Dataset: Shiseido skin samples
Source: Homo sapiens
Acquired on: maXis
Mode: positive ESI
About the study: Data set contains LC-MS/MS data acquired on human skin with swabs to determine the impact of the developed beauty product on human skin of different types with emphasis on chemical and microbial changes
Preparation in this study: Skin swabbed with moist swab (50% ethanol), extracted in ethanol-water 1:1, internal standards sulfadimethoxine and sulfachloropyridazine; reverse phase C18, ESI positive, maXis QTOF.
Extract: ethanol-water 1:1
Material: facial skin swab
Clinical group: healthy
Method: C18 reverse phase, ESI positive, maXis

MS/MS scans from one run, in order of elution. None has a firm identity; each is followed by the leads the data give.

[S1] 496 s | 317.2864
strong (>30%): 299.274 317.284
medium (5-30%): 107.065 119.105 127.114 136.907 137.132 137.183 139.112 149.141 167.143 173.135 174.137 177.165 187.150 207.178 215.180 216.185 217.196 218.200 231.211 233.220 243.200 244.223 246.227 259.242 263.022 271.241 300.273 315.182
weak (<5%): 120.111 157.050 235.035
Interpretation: Tentative composition C22H37O+. A better scan would help confirm this.

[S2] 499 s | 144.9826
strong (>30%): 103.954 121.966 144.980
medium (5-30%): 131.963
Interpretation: Probably not a sample metabolite as such: chromium adduct ion, CrC2H7NO3+.

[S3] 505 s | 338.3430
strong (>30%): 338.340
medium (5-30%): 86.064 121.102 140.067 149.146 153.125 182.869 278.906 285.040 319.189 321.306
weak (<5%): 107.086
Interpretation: Tentative composition C22H44NO+. A better scan would help confirm this.

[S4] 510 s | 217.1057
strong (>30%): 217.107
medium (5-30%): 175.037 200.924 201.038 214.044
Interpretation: Likely inorganic or metal-containing ion. A better scan would help confirm this.

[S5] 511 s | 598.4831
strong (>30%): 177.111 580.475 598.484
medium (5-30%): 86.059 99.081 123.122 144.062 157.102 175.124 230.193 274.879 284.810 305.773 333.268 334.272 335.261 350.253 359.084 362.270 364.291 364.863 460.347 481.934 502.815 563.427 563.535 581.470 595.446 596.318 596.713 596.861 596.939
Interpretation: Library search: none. Candidate ion formulas, none certain: C38H64NO4+ 0.92. If right, neutral C38H63NO4, [M+H]+. If C38H64NO4+: fragment formulas: 580.475 C38H62NO3+, 460.347 C28H46NO4+, 362.270 C22H36NO3+, 334.272 C21H36NO2+, 230.193 C16H24N+, 157.102 C12H13+, 99.081 C6H11O+, 86.059 C4H8NO+. Precursor loses H2O to 580.475.

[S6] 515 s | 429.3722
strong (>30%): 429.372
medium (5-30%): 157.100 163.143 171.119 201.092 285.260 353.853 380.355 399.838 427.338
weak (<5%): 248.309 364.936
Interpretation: Tentative composition C29H49O2+.

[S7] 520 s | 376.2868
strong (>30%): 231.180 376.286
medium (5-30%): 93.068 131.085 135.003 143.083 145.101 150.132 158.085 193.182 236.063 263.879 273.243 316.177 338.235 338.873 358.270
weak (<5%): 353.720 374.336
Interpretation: Tentative composition C23H38NO3+. A better scan would help confirm this.

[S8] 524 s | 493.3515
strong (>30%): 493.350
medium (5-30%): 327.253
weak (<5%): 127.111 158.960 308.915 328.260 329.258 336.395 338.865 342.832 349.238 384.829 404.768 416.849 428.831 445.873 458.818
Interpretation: Tentative composition C27H50NaO6+.
Assigned peaks: m/z 493.350 precursor; m/z 349.238 C19H34NaO4+; m/z 127.111 C8H15O+

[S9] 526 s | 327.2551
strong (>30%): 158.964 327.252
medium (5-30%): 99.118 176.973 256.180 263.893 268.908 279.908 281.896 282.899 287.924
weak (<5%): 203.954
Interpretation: Tentative composition C19H35O4+. A better scan would help confirm this.

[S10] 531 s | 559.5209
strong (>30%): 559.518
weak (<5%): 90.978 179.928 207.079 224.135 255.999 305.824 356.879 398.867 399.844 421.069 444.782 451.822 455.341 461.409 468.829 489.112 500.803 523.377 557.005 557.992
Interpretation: Tentative composition C34H68N2NaO2+. Another ion of the same compound would help confirm this.

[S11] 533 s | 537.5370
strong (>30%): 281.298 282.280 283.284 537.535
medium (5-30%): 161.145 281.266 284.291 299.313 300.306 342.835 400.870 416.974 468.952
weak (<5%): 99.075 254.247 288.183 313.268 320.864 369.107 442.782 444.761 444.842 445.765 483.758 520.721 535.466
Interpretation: [M+H]+ of C34H68N2O2; a weak lead is N-[2-(hexadecanoylamino)ethyl]hexadecanamide, CCCCCCCCCCCCCCCC(=O)NCCNC(=O)CCCCCCCCCCCCCCC or something close to it. Class: Fatty Acyls.
Assigned peaks: m/z 537.535 precursor; m/z 282.280 C18H36NO+; m/z 281.298 C18H37N2+; m/z 254.247 C16H32NO+
Chance of each structure for C34H68N2O2 [M+H]+: N-[2-(hexadecanoylamino)ethyl]hexadecanamide, CCCCCCCCCCCCCCCC(=O)NCCNC(=O)CCCCCCCCCCCCCCC (69%); other (31%)

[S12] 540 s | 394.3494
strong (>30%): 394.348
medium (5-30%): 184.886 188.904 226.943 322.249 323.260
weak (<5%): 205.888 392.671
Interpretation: Tentative composition C28H44N+. A better scan would help confirm this.

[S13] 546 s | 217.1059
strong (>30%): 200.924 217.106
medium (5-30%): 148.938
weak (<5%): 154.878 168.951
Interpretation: Likely inorganic or metal-containing ion. A better scan would help confirm this.

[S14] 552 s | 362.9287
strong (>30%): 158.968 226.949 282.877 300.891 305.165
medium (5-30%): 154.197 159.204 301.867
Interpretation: Likely inorganic or metal-containing ion. A better scan would help confirm this.

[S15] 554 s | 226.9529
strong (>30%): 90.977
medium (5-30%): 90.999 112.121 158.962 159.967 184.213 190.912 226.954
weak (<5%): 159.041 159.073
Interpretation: Probably not a sample metabolite as such: salt cluster ion, C3HO4F3Na3+. A better scan would help confirm this.
